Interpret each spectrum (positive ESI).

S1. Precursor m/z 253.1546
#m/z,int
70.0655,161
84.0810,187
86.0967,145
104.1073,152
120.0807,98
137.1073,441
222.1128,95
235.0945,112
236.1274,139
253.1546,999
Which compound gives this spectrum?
[M+H]+ of C13H20N2O3; best candidate, uncertain: NCCCCNC(Cc1ccc(O)cc1)C(=O)O. (p = 0.55). RT = 92 s.
Ranked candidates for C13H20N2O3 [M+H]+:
  NCCCCNC(Cc1ccc(O)cc1)C(=O)O: 55%
  something else: 45%
Assigned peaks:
  m/z 70.0655 C4H8N+
  m/z 84.0810 C5H10N+
  m/z 86.0967 C5H12N+
  m/z 104.1073 C5H14NO+
  m/z 120.0807 C8H10N+
  m/z 137.1073 C8H13N2+
  m/z 222.1128 C12H16NO3+ (CH5N lost)
  m/z 236.1274 C13H18NO3+ (NH3 lost)
  m/z 253.1546 precursor

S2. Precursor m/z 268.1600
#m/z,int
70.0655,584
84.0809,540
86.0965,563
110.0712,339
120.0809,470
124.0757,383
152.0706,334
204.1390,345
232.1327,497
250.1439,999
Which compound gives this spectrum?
No confident match or formula. RT = 90 s

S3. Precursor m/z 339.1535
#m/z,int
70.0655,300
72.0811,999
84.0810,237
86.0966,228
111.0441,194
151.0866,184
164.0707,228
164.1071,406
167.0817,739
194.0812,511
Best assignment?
Formula candidates: C16H23N2O6+, score 0.55. Top candidate: [M+H]+ of C16H22N2O6. If C16H23N2O6+: assigned ions: 194.0812 C10H12NO3+, 167.0817 C8H11N2O2+, 164.1071 C10H14NO+, 164.0707 C9H10NO2+, 151.0866 C8H11N2O+, 111.0441 C6H7O2+, 86.0966 C5H12N+, 84.0810 C5H10N+, 72.0811 C4H10N+, 70.0655 C4H8N+. RT = 88 s

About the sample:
Sample origin: Rattus norvegicus
Instrument: Q Exactive
Sample metadata: material: feces
Data set: ONR RatStudy
Keywords: Sleep Deprivation
